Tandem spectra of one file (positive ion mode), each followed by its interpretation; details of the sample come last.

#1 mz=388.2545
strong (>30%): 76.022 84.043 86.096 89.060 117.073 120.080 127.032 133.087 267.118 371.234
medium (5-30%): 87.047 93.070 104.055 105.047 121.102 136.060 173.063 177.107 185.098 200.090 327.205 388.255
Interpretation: Tentative composition C16H38NO9+. Much of the strong signal is not assigned to this ion. It comes off at 147 s.

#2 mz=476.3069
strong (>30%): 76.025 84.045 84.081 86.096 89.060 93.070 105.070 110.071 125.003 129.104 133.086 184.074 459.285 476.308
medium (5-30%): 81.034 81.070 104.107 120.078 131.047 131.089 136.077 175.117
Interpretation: Low-mass fragments fit 129.104 C6H13N2O+, 104.107 C5H14NO+, 89.060 C4H9O2+, 86.096 C5H12N+, 84.081 C5H10N+. It comes off at 148 s.

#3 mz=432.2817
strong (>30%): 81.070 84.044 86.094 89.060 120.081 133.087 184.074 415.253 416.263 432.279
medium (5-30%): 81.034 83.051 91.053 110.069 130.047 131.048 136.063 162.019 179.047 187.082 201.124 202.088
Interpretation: Mass differences fit NH3 to 415.253. Low-mass fragments fit 89.060 C4H9O2+. It comes off at 149 s.

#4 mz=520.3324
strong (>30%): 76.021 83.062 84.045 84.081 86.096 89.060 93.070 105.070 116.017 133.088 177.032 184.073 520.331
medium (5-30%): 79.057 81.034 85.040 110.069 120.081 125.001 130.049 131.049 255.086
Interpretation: Low-mass fragments fit 89.060 C4H9O2+, 86.096 C5H12N+, 85.040 C3H5N2O+, 84.081 C5H10N+, 84.045 C4H6NO+, 83.062 C4H7N2+. It comes off at 150 s.

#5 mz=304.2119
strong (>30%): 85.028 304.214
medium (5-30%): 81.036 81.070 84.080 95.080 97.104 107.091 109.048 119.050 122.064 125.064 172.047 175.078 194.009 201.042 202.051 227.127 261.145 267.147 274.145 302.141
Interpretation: Tentative composition C15H30NO5+. It comes off at 154 s.

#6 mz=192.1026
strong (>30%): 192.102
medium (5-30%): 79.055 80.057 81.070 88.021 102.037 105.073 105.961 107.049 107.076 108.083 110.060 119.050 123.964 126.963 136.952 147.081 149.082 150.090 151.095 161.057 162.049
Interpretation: Tentative composition C11H14NO2+. It comes off at 156 s.

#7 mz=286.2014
strong (>30%): 85.029 [C4H5O2+]
medium (5-30%): 83.086 [C6H11+] 91.056 [C7H7+] 95.084 [C7H11+] 101.058 [C5H9O2+] 119.049 [C8H7O+] 128.063 129.075 135.081 [C9H11O+] 146.111 168.092 184.166 227.119
weak (<5%): 79.052 93.059 105.038 147.117 [C11H15+] 152.058 177.070 179.086 219.104 284.189
Interpretation: Tentative composition C15H28NO4+. A better scan would help confirm this. Confidence 0.89. It comes off at 157 s.

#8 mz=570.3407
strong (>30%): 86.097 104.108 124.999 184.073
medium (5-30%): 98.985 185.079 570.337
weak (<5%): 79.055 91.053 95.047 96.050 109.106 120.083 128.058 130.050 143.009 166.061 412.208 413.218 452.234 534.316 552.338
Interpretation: Ranked ion formulas (unconfirmed): C31H49NNaO7+ (score 0.10, explains 90%). Low-mass fragments fit 104.108 C5H14NO+, 86.097 C5H12N+. It comes off at 157 s.

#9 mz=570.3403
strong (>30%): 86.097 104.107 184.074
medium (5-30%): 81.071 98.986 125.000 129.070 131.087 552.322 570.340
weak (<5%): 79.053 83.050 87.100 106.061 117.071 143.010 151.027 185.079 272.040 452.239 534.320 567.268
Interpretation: Ranked ion formulas (unconfirmed): C26H53NO10P+ (score 0.13, explains 90%); C31H49NNaO7+ (score 0.10, explains 87%). Low-mass fragments fit 104.107 C5H14NO+, 86.097 C5H12N+, 81.071 C6H9+. It comes off at 158 s.

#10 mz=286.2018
strong (>30%): 85.028 [C4H5O2+]
medium (5-30%): 79.056 [C6H7+] 84.046 [C4H6NO+] 91.054 [C7H7+] 93.068 95.085 [C7H11+] 98.106 107.046 119.087 [C9H11+] 121.065 [C8H9O+] 123.083 131.076 135.048 142.076 143.080 155.083 178.098 179.155 195.011 214.092 228.121 [C11H18NO4+]
weak (<5%): 121.112
Interpretation: Composition C15H28NO4+; not identified further. A better scan would help confirm this. Confidence 0.92. It comes off at 159 s.

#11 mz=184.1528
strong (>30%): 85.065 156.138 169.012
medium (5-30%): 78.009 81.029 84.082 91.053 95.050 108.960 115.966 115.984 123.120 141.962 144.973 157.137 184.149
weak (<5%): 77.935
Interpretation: Reads as inorganic or metal-containing ion. A better scan would help confirm this. Confidence 0.73. It comes off at 164 s.

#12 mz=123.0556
strong (>30%): 80.050 [C5H6N+] 123.056 [precursor]
medium (5-30%): 78.035 [C5H4N+] 96.045 [C5H6NO+]
weak (<5%): 80.104 81.053 90.069 90.948 107.032
Interpretation: [M+H]+ of C6H6N2O, probably Nicotinamide, NC(=O)c1cccnc1. Class: Pyridines and derivatives. Confidence 0.89. It comes off at 164 s.
Candidates for C6H6N2O [M+H]+, with the chance of each: Nicotinamide, NC(=O)c1cccnc1: 0.89 | none of these: 0.11

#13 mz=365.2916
strong (>30%): 156.139 [C9H18NO+] 183.150 [C10H19N2O+]
medium (5-30%): 79.054 [C6H7+] 81.071 [C6H9+] 82.060 85.063 95.050 [C6H7O+] 105.043 [C6H5N2+] 107.053 117.072 [C9H9+] 118.077 121.063 136.082 141.068 [C6H9N2O2+] 157.142 158.056 171.116 [C13H15+] 179.088 184.125 190.079 203.145 [C14H19O+] 227.087
Interpretation: Composition C20H37N4O2+; not identified further. A better scan would help confirm this. Confidence 0.95. It comes off at 165 s.

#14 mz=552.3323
strong (>30%): 86.097 [C5H12N+] 125.000 [C2H6O4P+] 184.074
medium (5-30%): 98.985 [H4O4P+] 104.107 [C5H14NO+] 185.077 552.331 [precursor]
weak (<5%): 79.055 81.071 87.099 91.055 95.085 105.111 107.087 123.057 126.008 166.064 516.316 534.317 535.327 550.318
Interpretation: A weak lead: PC 18:1;O, C26H50NO9P, [M+H]+. Confidence 0.75. It comes off at 171 s.

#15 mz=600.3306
strong (>30%): 86.097 [C5H12N+] 125.000 [C2H6O4P+] 184.074
medium (5-30%): 98.985 [H4O4P+] 104.107 [C5H14NO+] 185.074 582.320 [C30H49NO8P+]
weak (<5%): 87.101 95.087 105.069 105.111 107.053 107.084 117.071 126.996 135.082 155.069 166.064 181.028 258.103 333.077 600.322
Interpretation: C30H51NO9P+; most likely C30H50NO9P as [M+H]+. No structure assigned. Confidence 0.71. It comes off at 173 s.

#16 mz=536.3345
strong (>30%): 86.097 [C5H12N+] 104.107 [C5H14NO+] 125.000 [C2H6O4P+] 184.074
medium (5-30%): 79.054 [C6H7+] 98.984 [H4O4P+] 185.076 518.326 [C26H49NO7P+] 534.316
weak (<5%): 81.070 [C6H9+] 87.099 91.056 93.071 95.086 105.070 105.111 107.086 166.061 186.083 258.112 519.334 536.328
Interpretation: C26H51NO8P+; most likely C26H50NO8P as [M+H]+. No structure assigned. Confidence 0.99. It comes off at 179 s.

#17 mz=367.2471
strong (>30%): 85.029 [C4H5O2+] 367.249 [precursor]
medium (5-30%): 79.055 [C6H7+] 81.033 [C5H5O+] 81.070 [C6H9+] 84.081 91.053 [C7H7+] 93.070 [C7H9+] 95.048 [C6H7O+] 95.084 [C7H11+] 97.066 [C6H9O+] 105.070 [C8H9+] 107.051 [C7H7O+] 109.102 [C8H13+] 117.068 124.112 129.071 [C10H9+] 131.083 143.087 [C11H11+] 144.102 185.097 [C13H13O+] 365.235
Interpretation: Composition C21H35O5+; not identified further. A better scan would help confirm this. Confidence 0.95. It comes off at 185 s.

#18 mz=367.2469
strong (>30%): 85.029 [C4H5O2+]
medium (5-30%): 79.055 [C6H7+] 81.070 [C6H9+] 86.032 91.054 [C7H7+] 93.071 [C7H9+] 117.071 [C9H9+] 119.086 [C9H11+] 129.071 [C10H9+] 144.102
weak (<5%): 77.042 83.086 101.060 105.043 105.071 [C8H9+] 107.052 115.056 143.086 [C11H11+] 151.116 155.083 198.141 367.251 [precursor]
Interpretation: Composition C21H35O5+; not identified further. A better scan would help confirm this. Confidence 0.95. It comes off at 187 s.

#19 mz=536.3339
strong (>30%): 86.096 [C5H12N+] 104.107 [C5H14NO+] 125.000 [C2H6O4P+] 184.074 [C5H15NO4P+]
medium (5-30%): 98.985 [H4O4P+] 536.334
weak (<5%): 79.054 80.974 81.070 83.086 87.099 93.069 95.086 105.071 105.110 123.056 126.004 143.012 166.065 185.078 258.109 518.327
Interpretation: C26H51NO8P+; most likely C26H50NO8P as [M+H]+. No structure assigned. Confidence 0.99. It comes off at 189 s.

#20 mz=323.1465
strong (>30%): 323.147 [precursor]
medium (5-30%): 79.055 [C6H7+] 81.071 [C6H9+] 91.054 [C7H7+] 95.086 [C7H11+] 98.983 105.045 105.072 117.068 123.079 [C6H12NaO+] 125.000 125.058 [C5H10NaO2+] 126.101 131.086 [C10H11+] 132.963 133.099 139.073 [C6H12NaO2+] 147.075 179.012 234.999 251.125 [C12H20NaO4+] 252.134
Interpretation: Tentative composition C15H24NaO6+. Confidence 0.53. It comes off at 192 s.

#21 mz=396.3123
strong (>30%): 79.056 [C6H7+] 85.028 [C4H5O2+]
medium (5-30%): 81.035 [C5H5O+] 81.070 [C6H9+] 83.050 [C5H7O+] 91.055 [C7H7+] 93.072 [C7H9+] 95.049 [C6H7O+] 105.042 105.070 [C8H9+] 107.048 [C7H7O+] 109.068 109.100 [C8H13+] 119.087 [C9H11+] 129.071 [C10H9+] 133.064 [C9H9O+] 135.084 157.103 [C12H13+] 171.117 [C13H15+] 376.266 377.269 396.314 [precursor]
Interpretation: Tentative composition C23H42NO4+. Confidence 0.55. It comes off at 192 s.

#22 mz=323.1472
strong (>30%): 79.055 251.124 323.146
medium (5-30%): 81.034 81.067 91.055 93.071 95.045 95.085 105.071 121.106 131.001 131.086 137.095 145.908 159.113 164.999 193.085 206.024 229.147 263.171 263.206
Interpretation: Low-mass fragments fit 93.071 C7H9+. It comes off at 193 s.

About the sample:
Organism: Mus musculus
Acquired on: maXis
Sample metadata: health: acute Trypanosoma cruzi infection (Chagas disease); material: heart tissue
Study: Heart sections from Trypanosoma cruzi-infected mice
